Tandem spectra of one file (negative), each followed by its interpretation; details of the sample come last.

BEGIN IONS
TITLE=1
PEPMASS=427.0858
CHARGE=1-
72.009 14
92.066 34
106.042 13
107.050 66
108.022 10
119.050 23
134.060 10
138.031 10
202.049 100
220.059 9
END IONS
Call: No annotation. Retention time: 12.9 min. Collision energy 77.

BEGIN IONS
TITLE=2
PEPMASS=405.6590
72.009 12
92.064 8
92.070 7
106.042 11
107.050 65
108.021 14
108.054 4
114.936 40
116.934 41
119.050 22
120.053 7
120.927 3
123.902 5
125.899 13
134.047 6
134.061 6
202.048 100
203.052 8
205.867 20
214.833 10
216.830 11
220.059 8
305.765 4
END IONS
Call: No confident match or formula. The spectrum may be mixed. Retention time: 12.8 min. Collision energy 77.

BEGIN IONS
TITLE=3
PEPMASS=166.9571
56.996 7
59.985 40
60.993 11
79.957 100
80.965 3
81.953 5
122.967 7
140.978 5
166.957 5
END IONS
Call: Likely inorganic or metal-containing ion. Estimated probability 0.80. Retention time: 12.9 min. Collision energy 77.

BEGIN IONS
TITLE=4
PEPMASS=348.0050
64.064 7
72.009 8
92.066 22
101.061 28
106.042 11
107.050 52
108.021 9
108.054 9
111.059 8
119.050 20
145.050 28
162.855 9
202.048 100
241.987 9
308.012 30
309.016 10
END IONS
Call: No annotation. Retention time: 12.8 min. Collision energy 77.

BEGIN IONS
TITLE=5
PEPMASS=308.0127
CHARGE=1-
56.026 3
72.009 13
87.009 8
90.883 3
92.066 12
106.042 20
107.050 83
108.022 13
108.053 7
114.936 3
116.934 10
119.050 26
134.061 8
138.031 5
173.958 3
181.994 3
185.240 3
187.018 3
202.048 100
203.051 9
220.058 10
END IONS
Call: Unassigned. Retention time: 12.8 min. Collision energy 77.

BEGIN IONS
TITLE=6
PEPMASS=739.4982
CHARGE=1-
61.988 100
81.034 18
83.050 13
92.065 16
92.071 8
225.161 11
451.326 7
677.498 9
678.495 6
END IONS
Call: No annotation. Retention time: 12.9 min. Collision energy 77.

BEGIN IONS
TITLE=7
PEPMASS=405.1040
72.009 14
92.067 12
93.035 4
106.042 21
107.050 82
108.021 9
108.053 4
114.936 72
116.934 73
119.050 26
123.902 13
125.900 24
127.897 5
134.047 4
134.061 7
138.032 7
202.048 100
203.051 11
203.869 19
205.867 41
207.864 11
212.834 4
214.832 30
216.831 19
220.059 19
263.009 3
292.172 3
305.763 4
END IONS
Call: The ion at 202.048 would be the monomer if this is a proton-bound dimer. Retention time: 12.8 min. Collision energy 77.

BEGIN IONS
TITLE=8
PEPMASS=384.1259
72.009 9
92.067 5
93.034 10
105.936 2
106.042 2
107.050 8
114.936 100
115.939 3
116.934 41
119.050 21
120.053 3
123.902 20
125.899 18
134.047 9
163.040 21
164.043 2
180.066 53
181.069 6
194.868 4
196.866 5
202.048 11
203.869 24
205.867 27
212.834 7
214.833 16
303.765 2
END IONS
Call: Unassigned. The spectrum may be mixed. Retention time: 12.8 min. Collision energy 77.

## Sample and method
Instrument: Thermo Q Exactive Orbitrap
Study design: Ovarian cancer cell lines OVCAR-5 and CaOV3 and their carboplatin-resistant derivatives were compared by untargeted metabolomics to find features of chemoresistance. Media-only controls, extraction blanks and pooled QCs were also run.
Method: MS/MS negative mode
Run type: pooled QC
Sample: material: Cultured cells; chromatography: HILIC; SeQuant ZIC-pHILIC (150 x 4.2 mm, 5 um)
Data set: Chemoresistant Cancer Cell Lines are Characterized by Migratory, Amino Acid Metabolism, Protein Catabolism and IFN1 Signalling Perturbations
